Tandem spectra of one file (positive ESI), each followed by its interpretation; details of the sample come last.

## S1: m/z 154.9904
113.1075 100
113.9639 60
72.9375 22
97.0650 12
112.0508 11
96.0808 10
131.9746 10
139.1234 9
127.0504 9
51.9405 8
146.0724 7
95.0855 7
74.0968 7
Reads as inorganic or metal-containing ion. A better scan would help confirm this. RT 6.1 min.

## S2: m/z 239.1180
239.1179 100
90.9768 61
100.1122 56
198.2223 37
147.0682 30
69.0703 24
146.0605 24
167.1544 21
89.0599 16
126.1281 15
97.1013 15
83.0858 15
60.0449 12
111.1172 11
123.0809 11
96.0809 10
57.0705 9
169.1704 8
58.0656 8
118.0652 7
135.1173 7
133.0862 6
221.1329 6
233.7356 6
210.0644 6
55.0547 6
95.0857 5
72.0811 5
Ion formula probably C15H15N2O+. This spectrum alone may not be enough to confirm it. RT 6.1 min.

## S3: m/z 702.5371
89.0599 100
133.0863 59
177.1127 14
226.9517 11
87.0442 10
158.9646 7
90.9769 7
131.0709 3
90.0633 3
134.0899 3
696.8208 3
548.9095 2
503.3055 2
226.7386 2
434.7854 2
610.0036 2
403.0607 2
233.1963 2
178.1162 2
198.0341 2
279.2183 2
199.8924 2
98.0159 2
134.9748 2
[M+NH4]+ of C35H72O12; a weak lead is CCCCCCCCCCCCCOCCOCCOCCOCCOCCOCCOCCOCCOCCOCCOCCO or something close to it. Class: Organooxygen compounds. RT 6.1 min.
Chance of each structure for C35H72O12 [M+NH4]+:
CCCCCCCCCCCCCOCCOCCOCCOCCOCCOCCOCCOCCOCCOCCOCCO (59%)
other (41%)
Annotated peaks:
87.0442 = C4H7O2+
89.0599 = C4H9O2+
133.0863 = C6H13O3+
177.1127 = C8H17O4+

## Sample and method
Acquired on: Q Exactive
Run type: blank
Dataset: U19 T1000 Serum Untargeted Metabolomics
Keywords: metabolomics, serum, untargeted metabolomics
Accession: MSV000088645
